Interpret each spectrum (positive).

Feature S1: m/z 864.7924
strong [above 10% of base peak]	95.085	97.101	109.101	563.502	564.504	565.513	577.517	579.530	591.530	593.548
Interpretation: Fragments with one fitting formula: 109.101 C8H13+, 97.101 C7H13+, 95.085 C7H11+. No confident formula. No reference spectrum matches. Retention time: 28.3 min.

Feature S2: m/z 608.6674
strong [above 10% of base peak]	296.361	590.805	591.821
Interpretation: Reads as inorganic or metal-containing ion. (p = 0.80). Retention time: 28.3 min.

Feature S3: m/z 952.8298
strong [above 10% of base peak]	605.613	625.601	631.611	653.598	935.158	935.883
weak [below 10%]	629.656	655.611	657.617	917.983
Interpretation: Tentative composition C61H110NO6+. Retention time: 28.3 min.

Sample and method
Source given for the study: soil microbial community
Instrument: LTQ Orbitrap Velos Pro
Treatment: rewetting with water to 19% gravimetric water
Material: arid grassland soil
Time: 10 min after wet-up
Method: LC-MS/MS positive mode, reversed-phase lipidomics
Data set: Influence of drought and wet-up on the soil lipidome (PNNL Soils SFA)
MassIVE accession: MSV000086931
